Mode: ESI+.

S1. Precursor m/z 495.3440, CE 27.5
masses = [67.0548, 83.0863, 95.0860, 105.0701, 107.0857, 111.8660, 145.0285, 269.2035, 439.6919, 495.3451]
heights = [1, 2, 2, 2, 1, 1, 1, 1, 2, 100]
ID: Best ion formula, uncertain: C30H48NaO4+.
Assigned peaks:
495.3451 = C30H48NaO4+ (precursor)
145.0285 = C9H5O2+
107.0857 = C8H11+
105.0701 = C8H9+
95.0860 = C7H11+
83.0863 = C6H11+
67.0548 = C5H7+

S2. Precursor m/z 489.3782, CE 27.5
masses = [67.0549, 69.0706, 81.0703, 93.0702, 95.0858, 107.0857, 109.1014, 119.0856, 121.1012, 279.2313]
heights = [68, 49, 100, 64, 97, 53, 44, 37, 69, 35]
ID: Formula candidates: C27H53O7+, score 0.60. If right, neutral C27H52O7, [M+H]+. If C27H53O7+: fragment formulas: 121.1012 C9H13+, 119.0856 C9H11+, 109.1014 C8H13+, 107.0857 C8H11+, 95.0858 C7H11+, 93.0702 C7H9+, 81.0703 C6H9+, 69.0706 C5H9+, 67.0549 C5H7+. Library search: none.

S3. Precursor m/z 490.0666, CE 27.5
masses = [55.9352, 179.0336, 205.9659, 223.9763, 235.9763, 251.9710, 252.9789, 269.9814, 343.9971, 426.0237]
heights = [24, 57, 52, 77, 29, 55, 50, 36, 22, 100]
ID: Likely inorganic or metal-containing ion.

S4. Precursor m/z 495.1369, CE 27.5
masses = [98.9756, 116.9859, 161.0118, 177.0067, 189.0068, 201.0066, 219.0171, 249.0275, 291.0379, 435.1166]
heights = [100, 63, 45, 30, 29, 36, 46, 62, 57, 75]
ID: Reads as calcium adduct ion (CaC16H29N3O12+).

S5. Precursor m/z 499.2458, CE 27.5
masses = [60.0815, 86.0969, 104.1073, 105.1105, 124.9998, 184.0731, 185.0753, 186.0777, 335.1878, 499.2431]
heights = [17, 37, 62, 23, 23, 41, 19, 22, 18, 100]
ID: By mass alone: 104.1073 C5H14NO+, 86.0969 C5H12N+. Often a marker: 104.1073 (choline); isomers are possible. No formula scored well. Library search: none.

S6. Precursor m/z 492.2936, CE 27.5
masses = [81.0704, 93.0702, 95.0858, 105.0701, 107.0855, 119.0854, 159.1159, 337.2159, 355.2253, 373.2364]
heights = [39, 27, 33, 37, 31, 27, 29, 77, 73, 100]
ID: By mass alone: 119.0854 C9H11+, 107.0855 C8H11+, 105.0701 C8H9+, 95.0858 C7H11+, 93.0702 C7H9+, 81.0704 C6H9+. No formula scored well. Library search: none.

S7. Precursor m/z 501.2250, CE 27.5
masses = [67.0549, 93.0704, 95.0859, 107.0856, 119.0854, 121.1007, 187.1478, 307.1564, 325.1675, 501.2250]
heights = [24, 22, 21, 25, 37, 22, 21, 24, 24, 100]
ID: By mass alone: 121.1007 C9H13+, 119.0854 C9H11+, 107.0856 C8H11+, 95.0859 C7H11+, 93.0704 C7H9+. No formula scored well. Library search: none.

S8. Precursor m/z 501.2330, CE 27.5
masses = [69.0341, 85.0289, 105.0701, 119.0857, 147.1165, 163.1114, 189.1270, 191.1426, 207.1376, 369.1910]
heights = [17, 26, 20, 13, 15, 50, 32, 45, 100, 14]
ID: Ion C24H37O11+, likely [M+H]+ of C24H36O11; structure open.
Assigned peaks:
369.1910 = C19H29O7+
207.1376 = C13H19O2+
191.1426 = C13H19O+
189.1270 = C13H17O+
163.1114 = C11H15O+
147.1165 = C11H15+
119.0857 = C9H11+
105.0701 = C8H9+
85.0289 = C4H5O2+
69.0341 = C4H5O+

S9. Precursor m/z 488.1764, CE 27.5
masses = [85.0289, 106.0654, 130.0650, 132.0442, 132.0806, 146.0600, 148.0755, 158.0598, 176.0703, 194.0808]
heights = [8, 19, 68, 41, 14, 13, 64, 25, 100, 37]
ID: Best ion formula, uncertain: C21H30NO12+.
Assigned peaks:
194.0808 = C10H12NO3+
176.0703 = C10H10NO2+
158.0598 = C10H8NO+
148.0755 = C9H10NO+
146.0600 = C9H8NO+
132.0806 = C9H10N+
132.0442 = C8H6NO+
130.0650 = C9H8N+
106.0654 = C7H8N+
85.0289 = C4H5O2+

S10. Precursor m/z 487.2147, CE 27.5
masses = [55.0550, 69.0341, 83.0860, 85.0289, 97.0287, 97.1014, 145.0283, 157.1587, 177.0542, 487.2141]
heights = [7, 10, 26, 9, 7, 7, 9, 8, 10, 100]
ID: Best ion formula, uncertain: C21H36NaO11+. This spectrum alone may not be enough to confirm it.
Assigned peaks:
487.2141 = C21H36NaO11+ (precursor)
177.0542 = C10H9O3+
157.1587 = C10H21O+
145.0283 = C9H5O2+
97.1014 = C7H13+
97.0287 = C5H5O2+
85.0289 = C4H5O2+
83.0860 = C6H11+
69.0341 = C4H5O+
55.0550 = C4H7+

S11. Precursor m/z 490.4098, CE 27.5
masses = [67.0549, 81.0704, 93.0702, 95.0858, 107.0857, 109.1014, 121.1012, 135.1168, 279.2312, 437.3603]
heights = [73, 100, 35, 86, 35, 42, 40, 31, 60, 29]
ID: By mass alone: 135.1168 C10H15+, 121.1012 C9H13+, 109.1014 C8H13+, 107.0857 C8H11+, 95.0858 C7H11+, 93.0702 C7H9+, 81.0704 C6H9+. No formula scored well. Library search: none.

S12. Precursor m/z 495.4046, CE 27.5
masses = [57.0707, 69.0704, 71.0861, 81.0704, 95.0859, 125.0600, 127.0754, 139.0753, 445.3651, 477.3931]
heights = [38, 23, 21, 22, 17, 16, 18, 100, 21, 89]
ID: Ion C30H55O5+, likely [M+H]+ of C30H54O5; structure open.
Assigned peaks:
477.3931 = C30H53O4+
139.0753 = C8H11O2+
127.0754 = C7H11O2+
125.0600 = C7H9O2+
95.0859 = C7H11+
81.0704 = C6H9+
71.0861 = C5H11+
69.0704 = C5H9+
57.0707 = C4H9+

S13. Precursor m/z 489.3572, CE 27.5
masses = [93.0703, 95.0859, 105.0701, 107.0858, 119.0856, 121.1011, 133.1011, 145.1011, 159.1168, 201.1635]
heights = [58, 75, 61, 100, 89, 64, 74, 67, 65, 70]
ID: Ion C30H49O5+, likely [M+H]+ of C30H48O5; structure open. Class: Prenol lipids.
Assigned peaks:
201.1635 = C15H21+
159.1168 = C12H15+
145.1011 = C11H13+
133.1011 = C10H13+
121.1011 = C9H13+
119.0856 = C9H11+
107.0858 = C8H11+
105.0701 = C8H9+
95.0859 = C7H11+
93.0703 = C7H9+
Structure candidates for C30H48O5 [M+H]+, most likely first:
euscaphic acid, CC1CCC2(C(=O)O)CCC3(C)C(=CCC4C5(C)CC(O)C(O)C(C)(C)C5CCC43C)C2C1(C)O: 11%
Asiatic Acid, CC1CCC2(C(=O)O)CCC3(C)C(=CCC4C5(C)CC(O)C(O)C(C)(CO)C5CCC43C)C2C1C: 9%
CC1CC(C(=O)O)C2CCC3(C)C(=CCC4C5(C)CC(O)C(O)C(C)(CO)C5CCC43C)C2C1C: 5%
CC1CCC2(C(=O)O)CCC3(C)C(=CCC4C5(C)CCC(O)(O)C(C)(CO)C5CCC43C)C2C1C: 3%
arjunic acid, CC1(C)CCC2(C(=O)O)CCC3(C)C(=CCC4C5(C)CC(O)C(O)C(C)(C)C5CCC43C)C2C1O: 3%
not listed: 69%

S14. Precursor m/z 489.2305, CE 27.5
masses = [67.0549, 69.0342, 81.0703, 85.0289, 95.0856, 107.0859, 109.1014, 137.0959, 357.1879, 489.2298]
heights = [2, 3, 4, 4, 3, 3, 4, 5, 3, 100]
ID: Neutral losses: C5H8O4 to 357.1879. By mass alone: 137.0959 C9H13O+, 109.1014 C8H13+, 107.0859 C8H11+, 95.0856 C7H11+, 85.0289 C4H5O2+, 81.0703 C6H9+. Formula candidates: C21H38NaO11+, score 0.36; C27H37O6S+, score 0.28. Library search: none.

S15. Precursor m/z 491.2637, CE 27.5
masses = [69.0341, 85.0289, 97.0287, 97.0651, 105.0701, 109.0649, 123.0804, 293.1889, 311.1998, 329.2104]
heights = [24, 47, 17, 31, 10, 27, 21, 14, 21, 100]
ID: Ion C27H39O8+, likely [M+H]+ of C27H38O8; structure open.
Assigned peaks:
329.2104 = C21H29O3+
311.1998 = C21H27O2+
123.0804 = C8H11O+
109.0649 = C7H9O+
105.0701 = C8H9+
97.0651 = C6H9O+
97.0287 = C5H5O2+
85.0289 = C4H5O2+
69.0341 = C4H5O+

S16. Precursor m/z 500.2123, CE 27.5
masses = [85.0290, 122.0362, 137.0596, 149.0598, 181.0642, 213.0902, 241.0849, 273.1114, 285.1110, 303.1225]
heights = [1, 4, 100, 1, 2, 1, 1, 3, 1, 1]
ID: Tentatively COc1cc(C(CO)C(O)c2ccc(OC3OC(CO)C(O)C(O)C3O)c(OC)c2)ccc1O or a related isomer (C23H30O11, [M+NH4]+).
Assigned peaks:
137.0596 = C8H9O2+
Structure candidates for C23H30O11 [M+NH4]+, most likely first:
Hovetrichoside A, COc1cc(C(CO)C(OC2OC(CO)C(O)C(O)C2O)c2ccc(O)c(OC)c2)ccc1O: 12%
COc1cc(C(CO)C(O)c2ccc(OC3OC(CO)C(O)C(O)C3O)c(OC)c2)ccc1O: 11%
not listed: 77%

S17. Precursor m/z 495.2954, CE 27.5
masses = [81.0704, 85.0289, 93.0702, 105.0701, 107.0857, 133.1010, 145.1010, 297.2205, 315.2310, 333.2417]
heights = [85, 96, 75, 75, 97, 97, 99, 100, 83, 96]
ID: Formula candidates: C27H43O8+, score 0.75. If C27H43O8+: fragment formulas: 333.2417 C21H33O3+, 315.2310 C21H31O2+, 297.2205 C21H29O+, 145.1010 C11H13+, 133.1010 C10H13+, 107.0857 C8H11+, 105.0701 C8H9+, 93.0702 C7H9+, 85.0289 C4H5O2+, 81.0704 C6H9+. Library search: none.

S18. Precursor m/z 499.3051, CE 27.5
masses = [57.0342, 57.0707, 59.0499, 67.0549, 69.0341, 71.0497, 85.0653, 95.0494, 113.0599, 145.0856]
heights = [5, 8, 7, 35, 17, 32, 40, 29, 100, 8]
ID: Best ion formula, uncertain: C30H43O6+.
Assigned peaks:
145.0856 = C7H13O3+
113.0599 = C6H9O2+
95.0494 = C6H7O+
85.0653 = C5H9O+
71.0497 = C4H7O+
69.0341 = C4H5O+
67.0549 = C5H7+
59.0499 = C3H7O+
57.0707 = C4H9+
57.0342 = C3H5O+
Structure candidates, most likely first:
Divostroside, COC1CC(OC2CCC3(C)C(CCC4C3C(O)CC3(C)C(C5=CC(=O)OC5)CCC43O)C2)OC(C)C1O as [M+H-2H2O]+: 13%
Adynerin, COC1CC(OC2CCC3(C)C(CCC45OC46CCC(C4=CC(=O)OC4)C6(C)CCC35)C2)OC(C)C1O as [M+H-H2O]+: 9%
COC1CC(OC2CCC3(C)C(CCC4C3CCC3(C)C(C5=CC(=O)OC5)C(O)CC43O)C2)OC(C)C1O as [M+H-2H2O]+: 4%
not listed: 74%

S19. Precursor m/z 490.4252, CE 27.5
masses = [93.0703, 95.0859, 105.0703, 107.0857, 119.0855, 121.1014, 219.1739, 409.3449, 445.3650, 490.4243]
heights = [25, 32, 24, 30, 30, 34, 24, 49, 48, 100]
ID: Ion C31H56NO3+, likely [M+NH4]+ of C31H52O3; structure open.
Assigned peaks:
490.4243 = C31H56NO3+ (precursor)
219.1739 = C15H23O+
121.1014 = C9H13+
119.0855 = C9H11+
107.0857 = C8H11+
105.0703 = C8H9+
95.0859 = C7H11+
93.0703 = C7H9+

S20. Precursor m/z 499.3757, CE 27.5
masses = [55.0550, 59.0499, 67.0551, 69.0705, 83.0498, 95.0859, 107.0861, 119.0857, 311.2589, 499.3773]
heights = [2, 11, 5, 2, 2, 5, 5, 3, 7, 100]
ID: Best ion formula, uncertain: C30H52NaO4+.
Assigned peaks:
499.3773 = C30H52NaO4+ (precursor)
311.2589 = C19H35O3+
119.0857 = C9H11+
107.0861 = C8H11+
95.0859 = C7H11+
83.0498 = C5H7O+
69.0705 = C5H9+
67.0551 = C5H7+
59.0499 = C3H7O+
55.0550 = C4H7+

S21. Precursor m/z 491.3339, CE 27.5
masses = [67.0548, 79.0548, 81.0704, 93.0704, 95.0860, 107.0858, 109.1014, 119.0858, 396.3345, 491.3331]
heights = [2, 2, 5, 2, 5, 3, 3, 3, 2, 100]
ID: By mass alone: 119.0858 C9H11+, 109.1014 C8H13+, 107.0858 C8H11+, 95.0860 C7H11+, 93.0704 C7H9+, 81.0704 C6H9+, 79.0548 C6H7+, 67.0548 C5H7+. Formula candidates: C27H48NaO6+, score 0.24. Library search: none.

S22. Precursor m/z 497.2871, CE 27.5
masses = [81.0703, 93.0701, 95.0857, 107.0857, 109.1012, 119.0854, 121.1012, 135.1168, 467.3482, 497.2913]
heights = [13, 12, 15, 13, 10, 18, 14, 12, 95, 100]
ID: By mass alone: 135.1168 C10H15+, 121.1012 C9H13+, 119.0854 C9H11+, 109.1012 C8H13+, 107.0857 C8H11+, 95.0857 C7H11+, 93.0701 C7H9+, 81.0703 C6H9+. No formula scored well. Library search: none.

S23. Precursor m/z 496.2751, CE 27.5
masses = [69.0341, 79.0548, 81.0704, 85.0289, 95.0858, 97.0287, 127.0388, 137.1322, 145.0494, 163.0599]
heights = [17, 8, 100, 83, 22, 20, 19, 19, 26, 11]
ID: Tentatively Jasminoside N, CC(C)=CCCC(C)=CCOC1OC(COC2OC(CO)C(O)C(O)C2O)C(O)C(O)C1O or a related isomer (C22H38O11, [M+NH4]+).
Assigned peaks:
163.0599 = C6H11O5+
145.0494 = C6H9O4+
137.1322 = C10H17+
127.0388 = C6H7O3+
97.0287 = C5H5O2+
95.0858 = C7H11+
85.0289 = C4H5O2+
81.0704 = C6H9+
79.0548 = C6H7+
69.0341 = C4H5O+
Structure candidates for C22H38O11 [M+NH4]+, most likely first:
Jasminoside N, CC(C)=CCCC(C)=CCOC1OC(COC2OC(CO)C(O)C(O)C2O)C(O)C(O)C1O: 12%
C=CC(C)(CCC=C(C)C)OC1OC(CO)C(OC2OC(CO)C(O)C(O)C2O)C(O)C1O: 9%
CC(C)=CCCC(C)=CCOC1OC(CO)C(OC2OC(CO)C(O)C(O)C2O)C(O)C1O: 6%
C=CC(C)(CCC=C(C)C)OC1OC(COC2OC(CO)C(O)C(O)C2O)C(O)C(O)C1O (in silico): 3%
not listed: 70%

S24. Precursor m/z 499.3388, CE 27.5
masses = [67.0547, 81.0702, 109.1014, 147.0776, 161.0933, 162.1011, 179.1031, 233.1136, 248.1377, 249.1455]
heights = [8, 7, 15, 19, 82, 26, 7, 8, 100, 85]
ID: By mass alone: 109.1014 C8H13+, 81.0702 C6H9+, 67.0547 C5H7+. Formula candidates: C29H48NaO5+, score 0.41. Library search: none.

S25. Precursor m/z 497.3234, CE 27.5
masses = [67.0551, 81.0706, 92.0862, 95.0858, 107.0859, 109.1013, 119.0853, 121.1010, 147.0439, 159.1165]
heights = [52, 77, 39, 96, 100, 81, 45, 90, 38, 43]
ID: By mass alone: 159.1165 C12H15+, 121.1010 C9H13+, 119.0853 C9H11+, 109.1013 C8H13+, 107.0859 C8H11+, 95.0858 C7H11+. No formula scored well. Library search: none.

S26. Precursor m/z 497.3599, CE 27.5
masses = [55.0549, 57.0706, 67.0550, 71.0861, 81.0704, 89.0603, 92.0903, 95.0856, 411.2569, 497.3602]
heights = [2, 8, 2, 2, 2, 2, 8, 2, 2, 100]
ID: By mass alone: 95.0856 C7H11+, 89.0603 C4H9O2+, 81.0704 C6H9+, 71.0861 C5H11+. Often a marker: 89.0603 (polyethylene glycol unit); isomers are possible. No formula scored well. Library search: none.

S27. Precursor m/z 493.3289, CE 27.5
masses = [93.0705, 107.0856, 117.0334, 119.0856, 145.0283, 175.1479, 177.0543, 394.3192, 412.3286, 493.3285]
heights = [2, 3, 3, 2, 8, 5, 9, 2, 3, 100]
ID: [M+Na]+ of C30H46O4; probably enoxolone, CC1(C(=O)O)CCC2(C)CCC3(C)C(=CC(=O)C4C5(C)CCC(O)C(C)(C)C5CCC43C)C2C1 or a near isomer.
Assigned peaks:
493.3285 = C30H46NaO4+ (precursor)
177.0543 = C10H9O3+
175.1479 = C13H19+
145.0283 = C9H5O2+
119.0856 = C9H11+
117.0334 = C8H5O+
107.0856 = C8H11+
93.0705 = C7H9+
Structure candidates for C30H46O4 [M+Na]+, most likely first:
enoxolone, CC1(C(=O)O)CCC2(C)CCC3(C)C(=CC(=O)C4C5(C)CCC(O)C(C)(C)C5CCC43C)C2C1: 46%
COC(=O)C1(C)CCC2(C)CCC3C(=CC(=O)C4C3(C)CCC3C(C)(C)C(O)CCC34C)C2C1: 13%
COC(=O)C12CCC3C(C(=O)C=C4C3(C)CCC3C4(C)CCC(O)C3(C)C)C1CC(C)(C)CC2: 9%
COC(=O)C1CCC2(C)CCC3(C)C(=CC(=O)C4C5(C)CCC(O)C(C)(C)C5CCC43C)C2C1: 7%
11-Keto-beta-boswellic acid, CC1CCC2(C)CCC3(C)C(=CC(=O)C4C5(C)CCC(O)C(C)(C(=O)O)C5CCC43C)C2C1C: 6%
not listed: 19%

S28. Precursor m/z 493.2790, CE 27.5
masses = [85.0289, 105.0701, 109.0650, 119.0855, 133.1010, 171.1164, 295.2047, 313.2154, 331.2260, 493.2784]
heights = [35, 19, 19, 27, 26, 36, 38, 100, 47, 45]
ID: Ion C27H41O8+, likely [M+H]+ of C27H40O8; structure open. Class: Steroids and steroid derivatives.
Assigned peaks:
493.2784 = C27H41O8+ (precursor)
331.2260 = C21H31O3+
313.2154 = C21H29O2+
171.1164 = C13H15+
133.1010 = C10H13+
119.0855 = C9H11+
109.0650 = C7H9O+
105.0701 = C8H9+
85.0289 = C4H5O2+

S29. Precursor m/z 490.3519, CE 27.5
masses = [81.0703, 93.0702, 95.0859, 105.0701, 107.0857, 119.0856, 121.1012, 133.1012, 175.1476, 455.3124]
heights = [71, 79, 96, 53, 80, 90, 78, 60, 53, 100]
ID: Ion C29H48NO5+, likely [M+NH4]+ of C29H44O5; structure open.
Assigned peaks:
175.1476 = C13H19+
133.1012 = C10H13+
121.1012 = C9H13+
119.0856 = C9H11+
107.0857 = C8H11+
105.0701 = C8H9+
95.0859 = C7H11+
93.0702 = C7H9+
81.0703 = C6H9+

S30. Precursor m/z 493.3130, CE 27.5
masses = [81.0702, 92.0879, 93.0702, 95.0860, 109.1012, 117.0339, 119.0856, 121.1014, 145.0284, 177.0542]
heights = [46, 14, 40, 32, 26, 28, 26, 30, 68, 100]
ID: By mass alone: 121.1014 C9H13+, 119.0856 C9H11+, 109.1012 C8H13+, 95.0860 C7H11+, 93.0702 C7H9+, 81.0702 C6H9+. Formula candidates: C26H46NaO7+, score 0.23. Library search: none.

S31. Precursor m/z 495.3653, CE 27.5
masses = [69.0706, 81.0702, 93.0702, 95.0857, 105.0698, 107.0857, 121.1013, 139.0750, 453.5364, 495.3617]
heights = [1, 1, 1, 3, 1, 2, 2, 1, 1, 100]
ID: By mass alone: 121.1013 C9H13+, 107.0857 C8H11+, 105.0698 C8H9+, 95.0857 C7H11+, 93.0702 C7H9+, 81.0702 C6H9+. Formula candidates: C27H52NaO6+, score 0.15. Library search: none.

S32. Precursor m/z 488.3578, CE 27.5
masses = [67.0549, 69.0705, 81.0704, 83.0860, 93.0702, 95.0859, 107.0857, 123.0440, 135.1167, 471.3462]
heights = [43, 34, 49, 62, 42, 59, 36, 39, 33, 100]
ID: Best ion formula, uncertain: C26H50NO7+.
Assigned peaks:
135.1167 = C10H15+
123.0440 = C7H7O2+
107.0857 = C8H11+
95.0859 = C7H11+
93.0702 = C7H9+
83.0860 = C6H11+
81.0704 = C6H9+
69.0705 = C5H9+
67.0549 = C5H7+

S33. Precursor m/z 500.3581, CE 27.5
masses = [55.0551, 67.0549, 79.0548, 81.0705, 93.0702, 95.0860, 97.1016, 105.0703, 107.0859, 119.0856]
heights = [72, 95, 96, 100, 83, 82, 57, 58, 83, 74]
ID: Best ion formula, uncertain: C27H50NO7+.
Assigned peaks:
119.0856 = C9H11+
107.0859 = C8H11+
105.0703 = C8H9+
97.1016 = C7H13+
95.0860 = C7H11+
93.0702 = C7H9+
81.0705 = C6H9+
79.0548 = C6H7+
67.0549 = C5H7+
55.0551 = C4H7+

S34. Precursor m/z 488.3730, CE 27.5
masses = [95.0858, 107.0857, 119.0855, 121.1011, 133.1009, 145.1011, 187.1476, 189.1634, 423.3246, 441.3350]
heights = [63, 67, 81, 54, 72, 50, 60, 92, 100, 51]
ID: Ion C30H50NO4+, likely [M+NH4]+ of C30H46O4; structure open. Class: Prenol lipids.
Assigned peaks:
189.1634 = C14H21+
187.1476 = C14H19+
145.1011 = C11H13+
133.1009 = C10H13+
121.1011 = C9H13+
119.0855 = C9H11+
107.0857 = C8H11+
95.0858 = C7H11+

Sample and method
Organism listed for the study: Crataegus pinnatifida
Instrument: Q Exactive
Project: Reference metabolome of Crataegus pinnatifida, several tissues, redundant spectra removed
